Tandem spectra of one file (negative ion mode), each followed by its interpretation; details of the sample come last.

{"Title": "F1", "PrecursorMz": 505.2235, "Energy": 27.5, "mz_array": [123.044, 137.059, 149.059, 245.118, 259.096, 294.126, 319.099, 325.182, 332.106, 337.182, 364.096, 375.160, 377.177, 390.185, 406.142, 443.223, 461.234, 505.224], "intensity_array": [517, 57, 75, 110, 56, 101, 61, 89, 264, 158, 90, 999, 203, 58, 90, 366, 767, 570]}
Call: Tentative composition C30H33O7-.
Assigned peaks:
- 505.224 C30H33O7- (precursor)
- 461.234 C29H33O5- (CO2 lost)
- 443.223 C29H31O4- (CH2O3 lost)
- 377.177 C24H25O4- (C6H8O3 lost)
- 375.160 C24H23O4- (C6H10O3 lost)
- 337.182 C22H25O3- (C8H8O4 lost)
- 332.106 C21H16O4-•
- 325.182 C21H25O3- (C9H8O4 lost)
- 319.099 C20H15O4- (C10H18O3 lost)
- 294.126 C19H18O3-•
- 245.118 C15H17O3-

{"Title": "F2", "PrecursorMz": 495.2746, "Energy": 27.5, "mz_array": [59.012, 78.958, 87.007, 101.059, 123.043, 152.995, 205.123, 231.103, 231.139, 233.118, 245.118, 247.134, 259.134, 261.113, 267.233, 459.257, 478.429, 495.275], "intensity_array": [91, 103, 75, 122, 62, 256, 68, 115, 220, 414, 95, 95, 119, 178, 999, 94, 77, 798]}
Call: Tentative composition C30H39O6-.
Assigned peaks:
- 495.275 C30H39O6- (precursor)
- 267.233 C17H31O2-
- 261.113 C15H17O4-
- 259.134 C16H19O3-
- 247.134 C15H19O3-
- 245.118 C15H17O3-
- 233.118 C14H17O3-
- 231.139 C15H19O2-
- 231.103 C14H15O3-
- 205.123 C13H17O2-

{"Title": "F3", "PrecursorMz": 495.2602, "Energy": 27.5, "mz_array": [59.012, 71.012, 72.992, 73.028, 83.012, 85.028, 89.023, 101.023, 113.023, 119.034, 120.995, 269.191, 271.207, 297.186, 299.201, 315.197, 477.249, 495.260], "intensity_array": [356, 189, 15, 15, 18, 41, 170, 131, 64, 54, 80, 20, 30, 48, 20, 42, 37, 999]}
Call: Likely formula C26H40O9 ([M-H]-, ion C26H39O9-).

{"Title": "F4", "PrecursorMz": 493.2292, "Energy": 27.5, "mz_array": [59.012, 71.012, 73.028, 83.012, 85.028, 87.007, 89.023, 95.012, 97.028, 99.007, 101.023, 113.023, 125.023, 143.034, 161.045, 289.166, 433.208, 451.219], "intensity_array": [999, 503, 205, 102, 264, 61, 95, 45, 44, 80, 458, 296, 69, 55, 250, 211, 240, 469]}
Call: Losses from the precursor: C2H2O to 451.219, C2H4O2 to 433.208.

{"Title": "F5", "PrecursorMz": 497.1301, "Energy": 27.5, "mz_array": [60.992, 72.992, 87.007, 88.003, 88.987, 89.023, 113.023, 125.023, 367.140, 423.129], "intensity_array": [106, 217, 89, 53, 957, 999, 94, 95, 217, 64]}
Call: Tentative composition C22H25O13-.

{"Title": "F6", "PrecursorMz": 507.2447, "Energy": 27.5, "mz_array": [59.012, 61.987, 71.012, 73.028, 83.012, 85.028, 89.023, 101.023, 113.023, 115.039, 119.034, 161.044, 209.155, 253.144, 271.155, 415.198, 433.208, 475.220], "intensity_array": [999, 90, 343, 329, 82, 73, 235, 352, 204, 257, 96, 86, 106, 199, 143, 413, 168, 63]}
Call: Composition C23H39O12-; not identified further.

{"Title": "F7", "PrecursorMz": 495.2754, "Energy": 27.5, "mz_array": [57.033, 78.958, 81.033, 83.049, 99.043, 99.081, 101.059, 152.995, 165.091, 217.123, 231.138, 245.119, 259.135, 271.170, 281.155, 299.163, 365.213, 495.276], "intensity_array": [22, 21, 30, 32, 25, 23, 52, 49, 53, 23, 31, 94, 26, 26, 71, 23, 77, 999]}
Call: Tentative composition C30H39O6-.
Assigned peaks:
- 495.276 C30H39O6- (precursor)
- 365.213 C24H29O3- (C6H10O3 lost)
- 281.155 C19H21O2-
- 271.170 C18H23O2-
- 259.135 C16H19O3-
- 245.119 C15H17O3-
- 231.138 C15H19O2-
- 165.091 C10H13O2-
- 99.081 C6H11O-

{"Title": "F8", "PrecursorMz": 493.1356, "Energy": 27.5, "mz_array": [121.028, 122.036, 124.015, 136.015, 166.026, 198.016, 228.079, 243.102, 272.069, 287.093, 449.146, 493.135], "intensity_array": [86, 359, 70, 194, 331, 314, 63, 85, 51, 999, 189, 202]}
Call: Likely formula C23H26O12 ([M-H]-, ion C23H25O12-).
Assigned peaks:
- 493.135 C23H25O12- (precursor)
- 449.146 C22H25O10- (CO2 lost)
- 287.093 C16H15O5-
- 243.102 C15H15O3-
- 198.016 C8H6O6-•

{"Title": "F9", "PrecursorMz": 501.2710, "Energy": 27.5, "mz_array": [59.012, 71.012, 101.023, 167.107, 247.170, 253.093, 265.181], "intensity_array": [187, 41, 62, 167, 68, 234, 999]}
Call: Tentative composition C25H41O10-.
Assigned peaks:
- 265.181 C16H25O3-
- 253.093 C9H17O8-
- 247.170 C16H23O2-

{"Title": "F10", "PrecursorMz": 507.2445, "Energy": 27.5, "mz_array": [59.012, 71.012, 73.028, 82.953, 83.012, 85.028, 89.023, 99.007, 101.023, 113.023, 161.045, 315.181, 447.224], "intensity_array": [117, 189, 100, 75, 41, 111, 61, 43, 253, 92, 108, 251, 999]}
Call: Losses from the precursor: C2H4O2 to 447.224.

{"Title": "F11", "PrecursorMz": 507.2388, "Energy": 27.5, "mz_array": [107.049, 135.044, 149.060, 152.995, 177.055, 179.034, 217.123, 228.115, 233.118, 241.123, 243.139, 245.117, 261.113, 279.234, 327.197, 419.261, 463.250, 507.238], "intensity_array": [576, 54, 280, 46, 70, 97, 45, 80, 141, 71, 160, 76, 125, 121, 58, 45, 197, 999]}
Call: Tentative composition C30H35O7-.

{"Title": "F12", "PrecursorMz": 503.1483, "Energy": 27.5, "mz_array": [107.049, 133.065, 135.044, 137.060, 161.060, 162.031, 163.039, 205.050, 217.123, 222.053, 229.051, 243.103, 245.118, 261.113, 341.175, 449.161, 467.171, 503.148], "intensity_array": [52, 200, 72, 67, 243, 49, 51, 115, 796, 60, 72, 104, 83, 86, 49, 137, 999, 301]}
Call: Likely formula C26H28O8 ([M+Cl]-, ion C26H28ClO8-).
Assigned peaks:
- 503.148 C26H28ClO8- (precursor)
- 467.171 C26H27O8- (HCl lost)
- 449.161 C26H25O7- (H3ClO lost)
- 341.175 C21H25O4- (C5H3ClO4 lost)
- 261.113 C15H17O4-
- 245.118 C15H17O3-
- 243.103 C15H15O3-
- 229.051 C13H9O4-
- 217.123 C14H17O2-
- 205.050 C11H9O4-
- 163.039 C9H7O3-

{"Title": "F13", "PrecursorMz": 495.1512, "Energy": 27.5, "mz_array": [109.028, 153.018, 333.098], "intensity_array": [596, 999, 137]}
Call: Likely formula C23H28O12 ([M-H]-, ion C23H27O12-).

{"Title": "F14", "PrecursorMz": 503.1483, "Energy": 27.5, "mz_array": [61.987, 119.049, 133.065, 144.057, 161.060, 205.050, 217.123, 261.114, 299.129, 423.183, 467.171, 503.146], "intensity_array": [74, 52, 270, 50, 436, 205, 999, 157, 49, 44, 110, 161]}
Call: Likely formula C26H28O8 ([M+Cl]-, ion C26H28ClO8-).
Assigned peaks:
- 503.146 C26H28ClO8- (precursor)
- 467.171 C26H27O8- (HCl lost)
- 423.183 C25H27O6- (CHClO2 lost)
- 299.129 C18H19O4-
- 261.114 C15H17O4-
- 217.123 C14H17O2-

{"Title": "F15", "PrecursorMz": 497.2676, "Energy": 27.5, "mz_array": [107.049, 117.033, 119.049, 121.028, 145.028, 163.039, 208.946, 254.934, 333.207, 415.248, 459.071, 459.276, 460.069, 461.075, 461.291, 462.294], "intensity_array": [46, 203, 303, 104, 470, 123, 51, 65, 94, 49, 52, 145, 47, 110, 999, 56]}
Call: Likely formula C27H42O6 ([M+Cl]-, ion C27H42ClO6-).

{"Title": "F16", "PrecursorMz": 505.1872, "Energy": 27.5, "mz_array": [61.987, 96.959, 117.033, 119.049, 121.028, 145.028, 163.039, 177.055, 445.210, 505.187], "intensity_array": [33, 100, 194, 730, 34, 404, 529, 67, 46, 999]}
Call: Composition C29H29O8-; not identified further.

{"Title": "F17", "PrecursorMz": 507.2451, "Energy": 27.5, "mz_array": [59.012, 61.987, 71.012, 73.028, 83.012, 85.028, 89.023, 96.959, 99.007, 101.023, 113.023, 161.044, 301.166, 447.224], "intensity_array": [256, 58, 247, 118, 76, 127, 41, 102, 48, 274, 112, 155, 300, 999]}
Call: Losses from the precursor: C2H4O2 to 447.224.

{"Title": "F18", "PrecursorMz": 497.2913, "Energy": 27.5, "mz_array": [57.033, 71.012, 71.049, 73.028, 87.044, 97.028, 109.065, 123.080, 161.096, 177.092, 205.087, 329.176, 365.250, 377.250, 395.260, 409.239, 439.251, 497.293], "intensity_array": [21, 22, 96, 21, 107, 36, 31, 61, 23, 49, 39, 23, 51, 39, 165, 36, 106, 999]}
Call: Tentative composition C30H41O6-.

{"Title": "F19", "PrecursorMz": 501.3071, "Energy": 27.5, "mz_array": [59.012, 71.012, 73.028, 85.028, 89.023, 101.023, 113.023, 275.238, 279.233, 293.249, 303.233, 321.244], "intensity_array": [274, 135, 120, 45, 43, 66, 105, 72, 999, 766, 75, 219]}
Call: Likely formula C24H42O7 ([M+CH3COO]-, ion C26H45O9-).
Assigned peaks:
- 321.244 C20H33O3- (C6H12O6 lost)
- 303.233 C20H31O2- (C6H14O7 lost)
- 293.249 C19H33O2-
- 279.233 C18H31O2-
- 275.238 C19H31O-

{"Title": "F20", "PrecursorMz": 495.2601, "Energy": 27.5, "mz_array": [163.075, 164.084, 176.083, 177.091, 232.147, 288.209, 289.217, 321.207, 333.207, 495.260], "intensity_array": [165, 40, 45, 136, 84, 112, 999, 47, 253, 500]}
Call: Likely formula C26H40O9 ([M-H]-, ion C26H39O9-).
Assigned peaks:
- 495.260 C26H39O9- (precursor)
- 333.207 C20H29O4- (C6H10O5 lost)
- 321.207 C19H29O4- (C7H10O5 lost)
- 289.217 C19H29O2-
- 288.209 C19H28O2-•

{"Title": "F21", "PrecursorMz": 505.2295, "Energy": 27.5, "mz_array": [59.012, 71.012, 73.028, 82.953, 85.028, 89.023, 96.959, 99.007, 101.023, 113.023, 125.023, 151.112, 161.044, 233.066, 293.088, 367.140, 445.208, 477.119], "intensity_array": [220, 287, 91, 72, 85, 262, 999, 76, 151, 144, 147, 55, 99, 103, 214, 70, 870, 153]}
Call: Composition C23H37O12-; not identified further.

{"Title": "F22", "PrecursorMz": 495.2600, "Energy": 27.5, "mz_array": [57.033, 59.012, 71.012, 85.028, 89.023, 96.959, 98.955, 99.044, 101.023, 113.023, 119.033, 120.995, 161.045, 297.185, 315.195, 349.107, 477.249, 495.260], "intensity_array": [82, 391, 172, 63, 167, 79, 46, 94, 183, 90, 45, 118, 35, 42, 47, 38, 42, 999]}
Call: Likely formula C26H40O9 ([M-H]-, ion C26H39O9-).

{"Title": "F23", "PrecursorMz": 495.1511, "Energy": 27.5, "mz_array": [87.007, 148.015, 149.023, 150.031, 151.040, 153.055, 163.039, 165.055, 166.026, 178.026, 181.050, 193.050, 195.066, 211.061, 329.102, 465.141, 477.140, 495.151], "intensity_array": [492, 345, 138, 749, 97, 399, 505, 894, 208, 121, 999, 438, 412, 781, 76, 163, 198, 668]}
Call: Losses from the precursor: H2O to 477.140, CH2O to 465.141. Fragments with one fitting formula: 166.026 C6H4N3O3-, 150.031 C6H4N3O2-.

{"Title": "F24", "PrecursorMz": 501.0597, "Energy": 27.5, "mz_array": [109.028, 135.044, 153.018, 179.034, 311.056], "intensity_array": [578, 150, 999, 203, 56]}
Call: No annotation.

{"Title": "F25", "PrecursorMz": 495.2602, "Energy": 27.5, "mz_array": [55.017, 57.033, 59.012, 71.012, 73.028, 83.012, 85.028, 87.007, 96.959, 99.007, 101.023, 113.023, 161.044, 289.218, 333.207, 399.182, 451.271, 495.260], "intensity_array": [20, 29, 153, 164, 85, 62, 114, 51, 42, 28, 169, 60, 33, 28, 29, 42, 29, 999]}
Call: Likely formula C26H40O9 ([M-H]-, ion C26H39O9-).

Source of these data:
Study organism: Ginkgo biloba
Mass spectrometer: Q Exactive
Title: Reference metabolome of Ginkgo biloba, several tissues, redundant spectra removed
